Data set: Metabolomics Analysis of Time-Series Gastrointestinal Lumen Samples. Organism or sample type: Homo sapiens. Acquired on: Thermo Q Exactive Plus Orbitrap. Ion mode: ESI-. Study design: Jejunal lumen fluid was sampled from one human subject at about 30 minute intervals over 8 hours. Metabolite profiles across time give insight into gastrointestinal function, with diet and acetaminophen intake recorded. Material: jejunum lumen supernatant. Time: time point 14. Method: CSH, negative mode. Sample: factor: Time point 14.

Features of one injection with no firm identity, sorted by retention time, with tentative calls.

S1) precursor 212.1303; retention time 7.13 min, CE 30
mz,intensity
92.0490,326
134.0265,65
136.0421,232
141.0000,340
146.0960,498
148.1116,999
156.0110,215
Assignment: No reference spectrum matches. No confident formula. The spectrum may be mixed.

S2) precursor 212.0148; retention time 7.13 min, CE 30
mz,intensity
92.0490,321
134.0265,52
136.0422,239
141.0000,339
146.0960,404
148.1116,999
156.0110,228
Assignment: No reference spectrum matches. No confident formula. The spectrum may be mixed.

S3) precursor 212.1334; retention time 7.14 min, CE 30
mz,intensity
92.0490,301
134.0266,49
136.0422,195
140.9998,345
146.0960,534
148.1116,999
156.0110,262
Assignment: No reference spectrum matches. No confident formula.

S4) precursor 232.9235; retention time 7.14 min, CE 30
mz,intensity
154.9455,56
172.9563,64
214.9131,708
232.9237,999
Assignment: Likely inorganic or metal-containing ion. Confidence 0.80.

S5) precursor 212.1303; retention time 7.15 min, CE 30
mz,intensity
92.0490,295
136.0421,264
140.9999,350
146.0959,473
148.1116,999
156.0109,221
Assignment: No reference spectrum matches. No confident formula. The spectrum may be mixed.

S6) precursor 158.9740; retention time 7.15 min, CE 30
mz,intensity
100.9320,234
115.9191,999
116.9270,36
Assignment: Likely inorganic or metal-containing ion. Confidence 0.80.

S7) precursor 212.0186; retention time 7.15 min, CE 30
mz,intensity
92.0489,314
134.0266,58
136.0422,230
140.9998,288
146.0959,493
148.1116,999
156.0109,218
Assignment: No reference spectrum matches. No confident formula. The spectrum may be mixed.

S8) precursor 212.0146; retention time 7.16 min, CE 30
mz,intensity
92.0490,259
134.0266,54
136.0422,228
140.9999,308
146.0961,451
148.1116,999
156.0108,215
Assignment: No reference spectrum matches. No confident formula. The spectrum may be mixed.

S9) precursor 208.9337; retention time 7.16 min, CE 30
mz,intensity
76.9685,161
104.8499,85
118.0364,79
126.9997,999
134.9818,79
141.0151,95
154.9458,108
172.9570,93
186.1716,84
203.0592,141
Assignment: Reads as magnesium adduct ion (MgC3H2O7Cl-). Confidence 0.50.

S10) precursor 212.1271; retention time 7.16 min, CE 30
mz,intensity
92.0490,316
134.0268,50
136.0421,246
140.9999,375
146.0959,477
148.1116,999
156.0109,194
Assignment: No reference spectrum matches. No confident formula. Mass differences fit CH2O2 + H2O to 148.1116. The spectrum may be mixed.

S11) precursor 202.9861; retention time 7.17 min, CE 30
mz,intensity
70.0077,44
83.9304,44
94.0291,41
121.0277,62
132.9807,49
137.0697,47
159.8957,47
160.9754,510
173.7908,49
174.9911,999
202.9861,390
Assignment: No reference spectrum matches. Formula candidates: C6H4ClN2O4- 0.41. Mass differences fit CO to 174.9911, C2H2O to 160.9754.

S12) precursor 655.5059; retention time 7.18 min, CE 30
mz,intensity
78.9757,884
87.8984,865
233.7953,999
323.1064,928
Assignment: Likely inorganic or metal-containing ion. Confidence 0.65.

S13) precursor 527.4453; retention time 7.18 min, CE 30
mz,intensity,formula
75.0755,7,
116.1497,6,
125.8497,6,
131.8584,8,
145.9351,6,
257.1541,24,C17H21O2-
275.1648,10,C17H23O3-
527.4451,999,C35H59O3- precursor
Assignment: C35H59O3-; most likely C35H60O3 as [M-H]-. No structure assigned. This scan alone may not settle the call. Confidence 0.74.
Candidates for C35H60O3 [M-H]-, with the chance of each: CCCCCCCCCCCCCCCCCCOC(=O)C=Cc1cc(C(C)(C)C)c(O)c(C(C)(C)C)c1: 30% | not listed: 70%

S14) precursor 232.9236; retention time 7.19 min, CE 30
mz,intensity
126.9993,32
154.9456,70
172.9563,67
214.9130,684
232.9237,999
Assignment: Likely inorganic or metal-containing ion. Confidence 0.80.

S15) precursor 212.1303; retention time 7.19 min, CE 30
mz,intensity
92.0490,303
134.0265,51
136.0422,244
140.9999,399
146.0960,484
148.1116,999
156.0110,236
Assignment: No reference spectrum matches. No confident formula. The spectrum may be mixed.

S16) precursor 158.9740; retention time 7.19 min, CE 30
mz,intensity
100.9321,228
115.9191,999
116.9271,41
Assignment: Likely inorganic or metal-containing ion. Confidence 0.80.

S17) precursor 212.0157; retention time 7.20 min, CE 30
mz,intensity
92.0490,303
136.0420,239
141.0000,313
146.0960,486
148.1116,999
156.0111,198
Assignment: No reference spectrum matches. No confident formula.

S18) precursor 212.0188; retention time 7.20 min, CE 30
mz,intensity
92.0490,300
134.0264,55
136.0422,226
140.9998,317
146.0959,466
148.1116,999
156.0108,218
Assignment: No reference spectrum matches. No confident formula. The spectrum may be mixed.

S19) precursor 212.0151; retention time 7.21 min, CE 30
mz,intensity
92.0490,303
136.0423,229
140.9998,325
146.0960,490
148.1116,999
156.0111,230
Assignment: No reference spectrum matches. No confident formula. The spectrum may be mixed.

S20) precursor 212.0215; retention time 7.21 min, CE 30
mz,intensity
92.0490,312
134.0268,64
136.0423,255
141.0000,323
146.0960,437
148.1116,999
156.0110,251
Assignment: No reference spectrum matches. No confident formula.

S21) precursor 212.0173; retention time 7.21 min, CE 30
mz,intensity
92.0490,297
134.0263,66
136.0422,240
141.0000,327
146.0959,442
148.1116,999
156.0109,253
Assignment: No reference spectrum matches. No confident formula. The spectrum may be mixed.

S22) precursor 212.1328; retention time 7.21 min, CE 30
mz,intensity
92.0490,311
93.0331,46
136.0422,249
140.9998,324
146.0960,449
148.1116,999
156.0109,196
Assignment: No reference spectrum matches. No confident formula. The spectrum may be mixed.

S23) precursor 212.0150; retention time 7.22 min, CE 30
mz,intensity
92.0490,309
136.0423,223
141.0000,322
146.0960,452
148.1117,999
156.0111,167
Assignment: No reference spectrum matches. No confident formula. The spectrum may be mixed.

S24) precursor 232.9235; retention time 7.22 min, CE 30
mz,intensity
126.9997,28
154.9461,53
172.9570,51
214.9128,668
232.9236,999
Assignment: Likely inorganic or metal-containing ion. Confidence 0.80.

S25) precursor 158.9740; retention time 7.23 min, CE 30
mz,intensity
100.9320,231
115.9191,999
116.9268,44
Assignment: Likely inorganic or metal-containing ion. Confidence 0.80.

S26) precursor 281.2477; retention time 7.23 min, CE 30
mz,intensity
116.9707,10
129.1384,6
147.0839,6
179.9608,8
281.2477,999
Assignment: Tentative composition C18H33O2-.

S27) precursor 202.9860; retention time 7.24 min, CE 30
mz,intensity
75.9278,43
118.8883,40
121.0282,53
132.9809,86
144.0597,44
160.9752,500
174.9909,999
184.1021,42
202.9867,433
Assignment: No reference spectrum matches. Formula candidates: C3H9O6P2- 0.16; C6H4ClN2O4- 0.10. Mass differences fit CO to 174.9909, C2H2O to 160.9752.

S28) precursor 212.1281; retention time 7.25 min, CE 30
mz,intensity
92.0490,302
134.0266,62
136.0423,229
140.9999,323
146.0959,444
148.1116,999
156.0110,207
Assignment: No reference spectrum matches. No confident formula. Mass differences fit CH2O2 + H2O to 148.1116. The spectrum may be mixed.

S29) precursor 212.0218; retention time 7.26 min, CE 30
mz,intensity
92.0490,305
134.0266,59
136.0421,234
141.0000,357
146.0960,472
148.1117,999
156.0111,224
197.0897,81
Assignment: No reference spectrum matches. No confident formula. The spectrum may be mixed.
